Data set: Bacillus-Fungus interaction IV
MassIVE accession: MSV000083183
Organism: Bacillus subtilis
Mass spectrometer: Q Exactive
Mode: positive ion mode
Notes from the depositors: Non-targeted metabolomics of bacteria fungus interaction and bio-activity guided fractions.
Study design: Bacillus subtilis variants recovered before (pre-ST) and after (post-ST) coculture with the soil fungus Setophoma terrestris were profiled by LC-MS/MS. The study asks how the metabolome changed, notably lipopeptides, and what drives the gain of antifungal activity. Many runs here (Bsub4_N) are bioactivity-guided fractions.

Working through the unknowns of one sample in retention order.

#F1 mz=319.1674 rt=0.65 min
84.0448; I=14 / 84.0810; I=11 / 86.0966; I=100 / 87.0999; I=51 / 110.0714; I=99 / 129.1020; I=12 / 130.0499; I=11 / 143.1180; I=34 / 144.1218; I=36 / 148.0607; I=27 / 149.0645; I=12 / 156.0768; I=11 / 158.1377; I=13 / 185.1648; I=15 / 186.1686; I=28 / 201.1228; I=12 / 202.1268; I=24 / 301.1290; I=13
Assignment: Low-mass fragments fit 148.0607 C5H10NO4+, 143.1180 C7H15N2O+, 130.0499 C5H8NO3+, 110.0714 C5H8N3+, 86.0966 C5H12N+, 84.0810 C5H10N+, 84.0448 C4H6NO+. Often a marker: 110.0714 (histidine immonium), 86.0966 (leucine or isoleucine immonium); isomers are possible. No formula scored well. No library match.

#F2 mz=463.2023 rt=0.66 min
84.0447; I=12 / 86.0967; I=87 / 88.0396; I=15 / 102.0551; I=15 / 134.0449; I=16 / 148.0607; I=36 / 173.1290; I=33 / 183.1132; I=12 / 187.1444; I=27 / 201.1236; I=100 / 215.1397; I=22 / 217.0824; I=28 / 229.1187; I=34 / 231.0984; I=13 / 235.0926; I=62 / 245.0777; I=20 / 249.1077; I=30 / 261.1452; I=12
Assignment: Low-mass fragments fit 173.1290 C8H17N2O2+, 148.0607 C5H10NO4+, 102.0551 C4H8NO2+, 88.0396 C3H6NO2+, 86.0967 C5H12N+, 84.0447 C4H6NO+. Often a marker: 86.0967 (leucine or isoleucine immonium); isomers are possible. No formula scored well. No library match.

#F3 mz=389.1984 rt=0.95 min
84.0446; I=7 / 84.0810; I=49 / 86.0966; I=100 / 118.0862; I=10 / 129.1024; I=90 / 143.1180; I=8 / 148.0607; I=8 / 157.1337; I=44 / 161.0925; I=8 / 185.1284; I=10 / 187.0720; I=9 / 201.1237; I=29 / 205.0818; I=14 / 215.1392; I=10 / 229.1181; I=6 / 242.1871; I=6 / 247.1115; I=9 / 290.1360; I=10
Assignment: Low-mass fragments fit 161.0925 C6H13N2O3+, 157.1337 C8H17N2O+, 148.0607 C5H10NO4+, 143.1180 C7H15N2O+, 129.1024 C6H13N2O+, 118.0862 C5H12NO2+, 86.0966 C5H12N+, 84.0810 C5H10N+, 84.0446 C4H6NO+. Often a marker: 86.0966 (leucine or isoleucine immonium), 84.0810 (lysine or pipecolate immonium); isomers are possible. No formula scored well. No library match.

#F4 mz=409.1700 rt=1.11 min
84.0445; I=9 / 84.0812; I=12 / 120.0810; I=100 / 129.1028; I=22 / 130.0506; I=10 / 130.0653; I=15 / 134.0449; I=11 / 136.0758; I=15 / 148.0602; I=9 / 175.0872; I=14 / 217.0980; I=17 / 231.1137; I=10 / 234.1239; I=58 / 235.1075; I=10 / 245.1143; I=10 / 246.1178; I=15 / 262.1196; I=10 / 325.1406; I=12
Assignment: [M+H]+ of C18H24N4O7; a weak lead is Asn-Phe-Glu, NC(=O)CC(N)C(=O)NC(Cc1ccccc1)C(=O)NC(CCC(=O)O)C(=O)O or something close to it.
Peak assignments: 325.1406: C15H21N2O6+ loss of C3H4N2O; 262.1196: C13H16N3O3+; 245.1143: C10H17N2O5+; 235.1075: C12H15N2O3+; 234.1239: C12H16N3O2+; 231.1137: C13H15N2O2+; 217.0980: C12H13N2O2+; 175.0872: C10H11N2O+; 148.0602: C5H10NO4+; 136.0758: C8H10NO+; 134.0449: C4H8NO4+; 130.0653: C9H8N+; 130.0506: C5H8NO3+; 129.1028: C6H13N2O+; 120.0810: C8H10N+; 84.0812: C5H10N+; 84.0445: C4H6NO+
Candidates for C18H24N4O7 [M+H]+, with the chance of each: Asn-Phe-Glu, NC(=O)CC(N)C(=O)NC(Cc1ccccc1)C(=O)NC(CCC(=O)O)C(=O)O, p=64%; not listed, p=36%

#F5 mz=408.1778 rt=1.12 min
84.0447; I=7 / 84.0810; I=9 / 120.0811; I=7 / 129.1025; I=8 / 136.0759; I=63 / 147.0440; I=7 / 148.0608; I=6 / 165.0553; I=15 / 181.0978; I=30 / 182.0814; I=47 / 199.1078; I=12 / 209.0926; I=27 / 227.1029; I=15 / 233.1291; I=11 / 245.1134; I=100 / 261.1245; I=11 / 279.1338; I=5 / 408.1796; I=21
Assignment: Best ion formula, uncertain: C19H26N3O7+. This scan alone may not settle the call.
Peak assignments: 408.1796: C19H26N3O7+ precursor; 279.1338: C14H19N2O4+; 261.1245: C14H17N2O3+; 245.1134: C10H17N2O5+; 233.1291: C13H17N2O2+; 227.1029: C10H15N2O4+; 209.0926: C10H13N2O3+; 199.1078: C9H15N2O3+; 182.0814: C9H12NO3+; 181.0978: C9H13N2O2+; 165.0553: C9H9O3+; 148.0608: C5H10NO4+; 147.0440: C9H7O2+; 136.0759: C8H10NO+; 129.1025: C6H13N2O+; 120.0811: C8H10N+; 84.0810: C5H10N+; 84.0447: C4H6NO+
Candidates for C19H25N3O7 [M+H]+, with the chance of each: Tyr-Pro-Glu, NC(Cc1ccc(O)cc1)C(=O)N1CCCC1C(=O)NC(CCC(=O)O)C(=O)O, p=48%; not listed, p=52%

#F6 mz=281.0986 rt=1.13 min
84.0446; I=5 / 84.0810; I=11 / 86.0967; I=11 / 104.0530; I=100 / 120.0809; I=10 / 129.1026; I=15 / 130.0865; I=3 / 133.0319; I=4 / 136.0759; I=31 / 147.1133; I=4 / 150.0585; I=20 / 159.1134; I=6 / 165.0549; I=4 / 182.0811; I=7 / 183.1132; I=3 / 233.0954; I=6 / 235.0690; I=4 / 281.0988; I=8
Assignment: Likely H-met-met-oh, CSCCC(N)C(=O)NC(CCSC)C(=O)O or a close isomer (C10H20N2O3S2, [M+H]+).
Peak assignments: 281.0988: C10H21N2O3S2+ precursor; 233.0954: C9H17N2O3S+ loss of CH4S; 159.1134: C7H15N2O2+; 150.0585: C5H12NO2S+; 136.0759: C8H10NO+; 133.0319: C5H9O2S+; 129.1026: C6H13N2O+; 120.0809: C8H10N+; 104.0530: C4H10NS+; 86.0967: C5H12N+; 84.0810: C5H10N+; 84.0446: C4H6NO+
Candidates for C10H20N2O3S2 [M+H]+, with the chance of each: H-met-met-oh, CSCCC(N)C(=O)NC(CCSC)C(=O)O, p=74%; not listed, p=26%

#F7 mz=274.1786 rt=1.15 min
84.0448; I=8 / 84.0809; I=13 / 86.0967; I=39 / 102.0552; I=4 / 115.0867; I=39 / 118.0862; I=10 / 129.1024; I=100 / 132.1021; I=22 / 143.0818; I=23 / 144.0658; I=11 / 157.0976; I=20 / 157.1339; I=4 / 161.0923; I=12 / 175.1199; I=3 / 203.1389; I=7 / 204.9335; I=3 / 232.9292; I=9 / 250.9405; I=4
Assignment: Low-mass fragments fit 157.0976 C7H13N2O2+, 132.1021 C6H14NO2+, 118.0862 C5H12NO2+, 86.0967 C5H12N+, 84.0809 C5H10N+, 84.0448 C4H6NO+. Often a marker: 86.0967 (leucine or isoleucine immonium); isomers are possible. No formula scored well. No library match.

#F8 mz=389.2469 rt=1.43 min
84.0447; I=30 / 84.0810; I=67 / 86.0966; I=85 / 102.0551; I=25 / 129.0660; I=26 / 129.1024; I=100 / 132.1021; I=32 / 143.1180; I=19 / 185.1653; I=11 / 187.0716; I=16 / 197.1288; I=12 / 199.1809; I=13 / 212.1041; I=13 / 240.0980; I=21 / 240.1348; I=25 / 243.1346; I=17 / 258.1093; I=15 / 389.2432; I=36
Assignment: Best ion formula, uncertain: C22H33N2O4+.
Peak assignments: 389.2432: C22H33N2O4+ precursor; 243.1346: C11H19N2O4+; 212.1041: C11H16O4+•; 199.1809: C11H23N2O+; 197.1288: C10H17N2O2+; 187.0716: C7H11N2O4+; 185.1653: C10H21N2O+; 143.1180: C7H15N2O+; 132.1021: C6H14NO2+; 129.1024: C6H13N2O+; 129.0660: C5H9N2O2+; 102.0551: C4H8NO2+; 86.0966: C5H12N+; 84.0810: C5H10N+; 84.0447: C4H6NO+
